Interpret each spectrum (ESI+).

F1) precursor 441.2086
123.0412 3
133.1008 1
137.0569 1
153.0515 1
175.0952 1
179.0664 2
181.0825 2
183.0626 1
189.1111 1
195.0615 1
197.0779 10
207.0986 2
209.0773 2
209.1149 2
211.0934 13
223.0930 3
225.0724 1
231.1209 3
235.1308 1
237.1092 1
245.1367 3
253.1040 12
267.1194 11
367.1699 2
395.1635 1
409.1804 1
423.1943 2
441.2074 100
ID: Best ion formula, uncertain: C20H34NaO9+. Observed at 383 s.
Peak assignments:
- 123.0412 = C5H8NaO2+
- 133.1008 = C10H13+
- 137.0569 = C6H10NaO2+
- 153.0515 = C6H10NaO3+
- 175.0952 = C8H15O4+
- 179.0664 = C8H12NaO3+
- 181.0825 = C8H14NaO3+
- 183.0626 = C7H12NaO4+
- 189.1111 = C9H17O4+
- 195.0615 = C8H12NaO4+
- 197.0779 = C8H14NaO4+
- 207.0986 = C10H16NaO3+
- 209.0773 = C9H14NaO4+
- 209.1149 = C10H18NaO3+
- 211.0934 = C9H16NaO4+
- 223.0930 = C10H16NaO4+
- 225.0724 = C9H14NaO5+
- 231.1209 = C11H19O5+
- 237.1092 = C11H18NaO4+
- 245.1367 = C12H21O5+ (C8H13NaO4 lost)
- 253.1040 = C11H18NaO5+ (C9H16O4 lost)
- 267.1194 = C12H20NaO5+ (C8H14O4 lost)
- 367.1699 = C17H28NaO7+ (C3H6O2 lost)
- 409.1804 = C19H30NaO8+ (CH4O lost)
- 441.2074 = precursor

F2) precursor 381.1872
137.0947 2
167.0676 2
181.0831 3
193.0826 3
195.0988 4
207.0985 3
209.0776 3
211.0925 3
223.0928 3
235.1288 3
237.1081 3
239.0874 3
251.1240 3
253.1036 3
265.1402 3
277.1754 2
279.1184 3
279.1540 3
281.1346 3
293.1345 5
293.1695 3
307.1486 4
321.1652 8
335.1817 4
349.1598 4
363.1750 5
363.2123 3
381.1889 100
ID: Best ion formula, uncertain: C18H30NaO7+. Confidence 0.63. Observed at 400 s.
Peak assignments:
- 137.0947 = C9H13O+
- 167.0676 = C7H12NaO3+
- 181.0831 = C8H14NaO3+
- 193.0826 = C9H14NaO3+ (C9H16O4 lost)
- 195.0988 = C9H16NaO3+ (C9H14O4 lost)
- 207.0985 = C10H16NaO3+ (C8H14O4 lost)
- 209.0776 = C9H14NaO4+ (C9H16O3 lost)
- 211.0925 = C9H16NaO4+ (C9H14O3 lost)
- 223.0928 = C10H16NaO4+ (C8H14O3 lost)
- 235.1288 = C12H20NaO3+ (C6H10O4 lost)
- 237.1081 = C11H18NaO4+ (C7H12O3 lost)
- 239.0874 = C10H16NaO5+ (C8H14O2 lost)
- 251.1240 = C12H20NaO4+ (C6H10O3 lost)
- 253.1036 = C11H18NaO5+ (C7H12O2 lost)
- 265.1402 = C13H22NaO4+ (C5H8O3 lost)
- 277.1754 = C15H26NaO3+ (C3H4O4 lost)
- 279.1184 = C13H20NaO5+ (C5H10O2 lost)
- 281.1346 = C13H22NaO5+ (C5H8O2 lost)
- 293.1345 = C14H22NaO5+ (C4H8O2 lost)
- 321.1652 = C16H26NaO5+ (C2H4O2 lost)
- 335.1817 = C17H28NaO5+ (CH2O2 lost)
- 349.1598 = C17H26NaO6+ (CH4O lost)
- 363.1750 = C18H28NaO6+ (H2O lost)
- 381.1889 = precursor

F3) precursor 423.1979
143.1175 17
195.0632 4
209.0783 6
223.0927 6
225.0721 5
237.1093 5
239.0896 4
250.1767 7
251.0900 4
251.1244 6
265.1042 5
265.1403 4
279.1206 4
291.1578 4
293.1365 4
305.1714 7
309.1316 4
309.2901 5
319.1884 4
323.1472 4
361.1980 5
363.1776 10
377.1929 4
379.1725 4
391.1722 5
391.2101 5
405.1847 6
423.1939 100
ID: Neutral losses: CH4O to 391.1722, CH2O2 to 377.1929, C2H4O2 to 363.1776. By mass alone: 143.1175 C7H15N2O+. Observed at 382 s.

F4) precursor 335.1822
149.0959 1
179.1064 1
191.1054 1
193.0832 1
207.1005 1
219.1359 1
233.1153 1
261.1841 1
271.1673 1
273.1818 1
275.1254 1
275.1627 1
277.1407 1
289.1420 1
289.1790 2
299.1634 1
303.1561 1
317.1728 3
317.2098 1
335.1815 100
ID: Best ion formula, uncertain: C17H28NaO5+. The call may need more than this one scan. Observed at 402 s.

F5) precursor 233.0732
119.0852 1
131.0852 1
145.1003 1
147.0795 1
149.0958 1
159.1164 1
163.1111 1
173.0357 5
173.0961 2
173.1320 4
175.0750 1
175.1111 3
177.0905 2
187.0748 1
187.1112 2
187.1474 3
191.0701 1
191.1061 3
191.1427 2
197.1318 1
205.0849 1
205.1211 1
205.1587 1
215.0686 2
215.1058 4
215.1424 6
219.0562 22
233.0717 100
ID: By mass alone: 145.1003 C11H13+, 131.0852 C10H11+, 119.0852 C9H11+. Observed at 379 s.

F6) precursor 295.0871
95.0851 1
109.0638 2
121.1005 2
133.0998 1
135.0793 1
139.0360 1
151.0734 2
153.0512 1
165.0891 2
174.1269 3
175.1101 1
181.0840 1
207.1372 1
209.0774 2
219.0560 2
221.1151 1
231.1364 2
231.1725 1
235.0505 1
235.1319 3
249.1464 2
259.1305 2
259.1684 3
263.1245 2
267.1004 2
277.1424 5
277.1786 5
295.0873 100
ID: Best ion formula, uncertain: C19H16ClO+. Another ion of the same compound would help confirm this. Observed at 391 s.

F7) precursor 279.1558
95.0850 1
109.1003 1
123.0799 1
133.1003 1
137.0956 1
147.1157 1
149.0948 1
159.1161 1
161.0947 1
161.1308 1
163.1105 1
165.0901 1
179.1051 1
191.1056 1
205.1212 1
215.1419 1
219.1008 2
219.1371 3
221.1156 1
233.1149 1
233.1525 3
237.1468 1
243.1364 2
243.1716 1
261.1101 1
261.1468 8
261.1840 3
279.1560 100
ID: Neutral losses: C2H6O to 233.1149. By mass alone: 137.0956 C9H13O+, 123.0799 C8H11O+, 109.1003 C8H13+, 95.0850 C7H11+. Observed at 402 s.

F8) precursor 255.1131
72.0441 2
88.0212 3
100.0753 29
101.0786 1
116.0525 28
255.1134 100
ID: Tentatively diethylcarbamothioyl N,N-diethylcarbamate, CCN(CC)C(=O)OC(=S)N(CC)CC (C10H20N2O2S, [M+Na]+). Confidence 0.57. Observed at 386 s.
Peak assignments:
- 72.0441 = C3H6NO+ (C7H14NNaOS lost)
- 88.0212 = C3H6NS+ (C7H14NNaO2 lost)
- 100.0753 = C5H10NO+ (C5H10NNaOS lost)
- 116.0525 = C5H10NS+ (C5H10NNaO2 lost)
- 255.1134 = precursor

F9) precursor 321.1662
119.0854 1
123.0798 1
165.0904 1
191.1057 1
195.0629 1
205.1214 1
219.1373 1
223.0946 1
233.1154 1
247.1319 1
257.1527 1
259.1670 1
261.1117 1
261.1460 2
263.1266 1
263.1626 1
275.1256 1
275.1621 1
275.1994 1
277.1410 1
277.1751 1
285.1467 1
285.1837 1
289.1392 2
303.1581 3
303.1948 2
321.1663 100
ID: Ion C16H26NaO5+, likely [M+Na]+ of C16H26O5; structure open. Observed at 393 s.

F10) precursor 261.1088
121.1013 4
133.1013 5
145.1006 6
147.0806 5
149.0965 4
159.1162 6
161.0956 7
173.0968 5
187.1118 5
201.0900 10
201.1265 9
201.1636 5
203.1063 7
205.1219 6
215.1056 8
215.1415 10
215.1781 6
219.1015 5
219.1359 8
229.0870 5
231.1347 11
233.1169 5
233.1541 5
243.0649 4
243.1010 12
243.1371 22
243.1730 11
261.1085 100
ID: Best ion formula, uncertain: C13H18NaO4+. This scan alone may not settle the call. Observed at 392 s.

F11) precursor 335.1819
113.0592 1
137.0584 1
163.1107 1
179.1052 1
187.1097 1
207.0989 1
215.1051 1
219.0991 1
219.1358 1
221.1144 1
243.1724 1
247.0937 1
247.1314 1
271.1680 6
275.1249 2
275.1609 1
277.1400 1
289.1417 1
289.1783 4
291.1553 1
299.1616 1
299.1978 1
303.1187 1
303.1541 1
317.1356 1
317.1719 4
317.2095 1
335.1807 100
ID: Best ion formula, uncertain: C17H28NaO5+. The call may need more than this one scan. Confidence 0.69. Observed at 381 s.
Peak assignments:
- 113.0592 = C6H9O2+
- 137.0584 = C8H9O2+ (C9H19NaO3 lost)
- 163.1107 = C11H15O+ (C6H13NaO4 lost)
- 179.1052 = C11H15O2+ (C6H13NaO3 lost)
- 207.0989 = C10H16NaO3+ (C7H12O2 lost)
- 215.1051 = C14H15O2+ (C3H13NaO3 lost)
- 219.0991 = C11H16NaO3+ (C6H12O2 lost)
- 221.1144 = C11H18NaO3+ (C6H10O2 lost)
- 243.1724 = C17H23O+ (H5NaO4 lost)
- 247.0937 = C12H16NaO4+ (C5H12O lost)
- 247.1314 = C15H19O3+ (C2H9NaO2 lost)
- 275.1249 = C14H20NaO4+ (C3H8O lost)
- 275.1609 = C15H24NaO3+ (C2H4O2 lost)
- 277.1400 = C14H22NaO4+ (C3H6O lost)
- 291.1553 = C15H24NaO4+ (C2H4O lost)
- 317.1719 = C17H26NaO4+ (H2O lost)
- 335.1807 = precursor

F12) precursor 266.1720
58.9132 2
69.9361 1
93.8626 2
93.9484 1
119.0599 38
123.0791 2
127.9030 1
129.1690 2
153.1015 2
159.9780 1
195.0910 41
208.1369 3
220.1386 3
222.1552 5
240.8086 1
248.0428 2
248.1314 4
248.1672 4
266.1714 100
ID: Ion formula C13H25NNaO3+; adduct and structure open. Another ion of the same compound would help confirm this. Observed at 386 s.

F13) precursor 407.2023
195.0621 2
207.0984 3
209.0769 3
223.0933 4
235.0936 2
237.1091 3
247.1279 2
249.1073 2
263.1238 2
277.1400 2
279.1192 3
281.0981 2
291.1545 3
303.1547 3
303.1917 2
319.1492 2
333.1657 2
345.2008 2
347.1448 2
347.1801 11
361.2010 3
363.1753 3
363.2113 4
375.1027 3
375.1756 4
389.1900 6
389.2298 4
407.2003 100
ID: Ion C20H32NaO7+, likely [M+Na]+ of C20H32O7; structure open. Confidence 0.78. Observed at 399 s.
Peak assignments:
- 195.0621 = C8H12NaO4+
- 207.0984 = C10H16NaO3+
- 209.0769 = C9H14NaO4+ (C11H18O3 lost)
- 223.0933 = C10H16NaO4+ (C10H16O3 lost)
- 235.0936 = C11H16NaO4+ (C9H16O3 lost)
- 237.1091 = C11H18NaO4+ (C9H14O3 lost)
- 263.1238 = C13H20NaO4+ (C7H12O3 lost)
- 277.1400 = C14H22NaO4+ (C6H10O3 lost)
- 279.1192 = C13H20NaO5+ (C7H12O2 lost)
- 281.0981 = C12H18NaO6+ (C8H14O lost)
- 291.1545 = C15H24NaO4+ (C5H8O3 lost)
- 303.1547 = C16H24NaO4+ (C4H8O3 lost)
- 303.1917 = C17H28NaO3+ (C3H4O4 lost)
- 319.1492 = C16H24NaO5+ (C4H8O2 lost)
- 333.1657 = C17H26NaO5+ (C3H6O2 lost)
- 347.1448 = C17H24NaO6+ (C3H8O lost)
- 363.1753 = C18H28NaO6+ (C2H4O lost)
- 375.1756 = C19H28NaO6+ (CH4O lost)
- 407.2003 = precursor

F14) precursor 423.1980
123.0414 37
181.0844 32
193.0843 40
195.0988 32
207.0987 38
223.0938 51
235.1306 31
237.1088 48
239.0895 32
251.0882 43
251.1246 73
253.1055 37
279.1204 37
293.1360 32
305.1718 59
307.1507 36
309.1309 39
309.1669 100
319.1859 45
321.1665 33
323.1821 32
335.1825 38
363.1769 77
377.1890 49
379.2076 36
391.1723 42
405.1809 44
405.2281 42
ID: Neutral losses: CH4O to 391.1723, CO2 to 379.2076, C2H4O2 to 363.1769. Observed at 404 s.

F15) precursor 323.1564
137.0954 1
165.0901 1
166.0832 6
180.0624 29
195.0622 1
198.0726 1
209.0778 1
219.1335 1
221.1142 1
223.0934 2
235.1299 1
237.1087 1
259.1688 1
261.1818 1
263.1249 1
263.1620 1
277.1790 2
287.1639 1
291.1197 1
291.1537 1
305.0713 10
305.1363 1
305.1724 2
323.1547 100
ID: Best ion formula, uncertain: C14H24N2NaO5+. This scan alone may not settle the call. Confidence 0.81. Observed at 381 s.
Peak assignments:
- 166.0832 = C7H13NNaO2+ (C7H11NO3 lost)
- 180.0624 = C7H11NNaO3+ (C7H13NO2 lost)
- 223.0934 = C10H16NaO4+ (C4H8N2O lost)
- 263.1249 = C13H20NaO4+ (CH4N2O lost)
- 323.1547 = precursor

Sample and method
Source given for the study: environmental samples
Acquired on: LTQ Orbitrap Elite
Study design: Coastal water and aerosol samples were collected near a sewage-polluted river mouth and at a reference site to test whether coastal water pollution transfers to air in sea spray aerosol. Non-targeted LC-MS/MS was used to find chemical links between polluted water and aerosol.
Material: sea spray aerosol on filter
Data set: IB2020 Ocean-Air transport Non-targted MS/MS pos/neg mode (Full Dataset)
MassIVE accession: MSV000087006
